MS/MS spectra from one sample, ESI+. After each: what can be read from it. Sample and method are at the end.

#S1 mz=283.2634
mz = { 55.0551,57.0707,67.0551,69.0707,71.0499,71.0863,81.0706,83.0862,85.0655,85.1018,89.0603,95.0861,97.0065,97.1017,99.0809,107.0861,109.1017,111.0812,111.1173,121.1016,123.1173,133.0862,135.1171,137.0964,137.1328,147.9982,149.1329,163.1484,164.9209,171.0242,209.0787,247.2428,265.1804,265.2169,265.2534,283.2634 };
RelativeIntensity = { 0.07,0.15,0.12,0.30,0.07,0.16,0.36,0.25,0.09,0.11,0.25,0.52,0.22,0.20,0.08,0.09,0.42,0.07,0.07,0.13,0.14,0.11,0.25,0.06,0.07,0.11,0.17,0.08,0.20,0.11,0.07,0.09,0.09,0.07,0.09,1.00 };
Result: Neutral losses: H2O to 265.2534, 2 H2O to 247.2428. C18H35O2+; most likely C18H34O2 as [M+H]+. No structure assigned. Estimated probability 0.79. It comes off at 8.4 min. Collision energy 27.5.

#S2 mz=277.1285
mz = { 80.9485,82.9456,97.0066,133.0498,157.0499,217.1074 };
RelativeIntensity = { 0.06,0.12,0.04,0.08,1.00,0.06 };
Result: [M+H]+ of C12H20O7, probably Triethyl citrate, CCOC(=O)CC(O)(CC(=O)OCC)C(=O)OCC. Likely class: Carboxylic acids and derivatives. Estimated probability 0.88. It comes off at 8.4 min. Collision energy 27.5.
Possible structures for C12H20O7 [M+H]+ (probability): 88% Triethyl citrate, CCOC(=O)CC(O)(CC(=O)OCC)C(=O)OCC; 12% something else

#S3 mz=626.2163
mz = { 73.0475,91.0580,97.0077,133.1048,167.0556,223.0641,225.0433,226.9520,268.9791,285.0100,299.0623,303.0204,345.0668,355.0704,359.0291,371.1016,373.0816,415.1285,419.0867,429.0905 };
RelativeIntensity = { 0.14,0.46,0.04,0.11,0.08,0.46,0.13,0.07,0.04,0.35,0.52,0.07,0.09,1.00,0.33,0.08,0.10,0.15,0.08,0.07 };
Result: Likely siloxane background ion. Estimated probability 0.95. It comes off at 8.5 min. Collision energy 27.5.

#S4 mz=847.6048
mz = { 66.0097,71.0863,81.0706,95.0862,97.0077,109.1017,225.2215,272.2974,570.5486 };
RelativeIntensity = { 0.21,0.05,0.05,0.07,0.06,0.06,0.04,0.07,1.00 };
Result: Small ions: 109.1017 C8H13+, 95.0862 C7H11+. It comes off at 8.5 min. Collision energy 27.5.

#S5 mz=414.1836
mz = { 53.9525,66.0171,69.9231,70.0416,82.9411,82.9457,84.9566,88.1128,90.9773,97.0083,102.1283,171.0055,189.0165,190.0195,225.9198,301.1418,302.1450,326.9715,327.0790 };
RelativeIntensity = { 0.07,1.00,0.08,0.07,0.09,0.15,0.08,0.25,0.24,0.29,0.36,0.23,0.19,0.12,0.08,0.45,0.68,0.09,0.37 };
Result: Small ions: 102.1283 C6H16N+, 88.1128 C5H14N+. The spectrum may be mixed. It comes off at 8.5 min. Collision energy 27.5.

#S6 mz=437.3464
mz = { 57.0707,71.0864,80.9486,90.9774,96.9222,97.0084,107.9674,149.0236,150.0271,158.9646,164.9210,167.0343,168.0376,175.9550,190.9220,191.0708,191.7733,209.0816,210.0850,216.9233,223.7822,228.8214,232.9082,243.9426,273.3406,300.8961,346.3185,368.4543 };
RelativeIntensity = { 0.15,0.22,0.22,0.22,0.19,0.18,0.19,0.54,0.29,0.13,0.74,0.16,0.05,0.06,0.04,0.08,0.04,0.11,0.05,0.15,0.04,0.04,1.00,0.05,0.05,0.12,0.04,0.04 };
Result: Composition C26H46NO4+; not identified further. The selected precursor is its M+1 isotope peak. It comes off at 8.5 min. Collision energy 27.5.

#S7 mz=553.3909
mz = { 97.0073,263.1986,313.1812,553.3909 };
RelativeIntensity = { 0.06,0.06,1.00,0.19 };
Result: [M+Na]+ of C30H58O5S; probably CCCCCCCCCCCCOC(=O)CCSCCC(=O)OCCCCCCC(O)CCCCC or a near isomer. Likely class: Carboxylic acids and derivatives. This ion alone may not settle the call. Estimated probability 0.81. It comes off at 8.5 min. Collision energy 27.5.

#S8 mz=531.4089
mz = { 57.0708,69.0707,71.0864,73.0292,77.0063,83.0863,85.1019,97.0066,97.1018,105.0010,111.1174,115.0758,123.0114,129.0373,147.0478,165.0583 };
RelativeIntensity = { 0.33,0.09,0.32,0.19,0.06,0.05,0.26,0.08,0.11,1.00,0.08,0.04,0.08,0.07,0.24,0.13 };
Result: [M+H]+ of C30H58O5S; probably CCCCCCCCCCCCOC(=O)CCSCCC(=O)OCCCCCCC(O)CCCCC or a near isomer. Likely class: Carboxylic acids and derivatives. Estimated probability 0.84. It comes off at 8.5 min. Collision energy 27.5.
Possible structures for C30H58O5S [M+H]+ (probability): 30% Didodecyl 3,3'-sulphinylbispropionate, CCCCCCCCCCCCOC(=O)CC[S+]([O-])CCC(=O)OCCCCCCCCCCCC; 5% CCCCCCCCCCCCOC(=O)CCSCCC(=O)OCCCCCCC(O)CCCCC; 4% CCCCCCCCCCCCOC(=O)CCSCC(O)C(=O)OCCCCCCCCCCCC; 3% CC(C)CCCCCCCCCOC(=O)CC[S+]([O-])CCC(=O)OCCCCCCCCCC(C)C (in silico); 3% CCCCCCCCCCCCOC(=O)CCSCCC(=O)OCCCCCCCCCCCCO (in silico); 55% something else

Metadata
Sample origin: Homo sapiens
Instrument: Thermo Q Exactive Orbitrap
Run details: method: ACN phase; reversed phase C18; positive mode; treatment: adipogenic differentiation cocktail; time: day 0; extract: ACN phase; strain: TERT-hWA; material: Adipocyte spheroids
Title: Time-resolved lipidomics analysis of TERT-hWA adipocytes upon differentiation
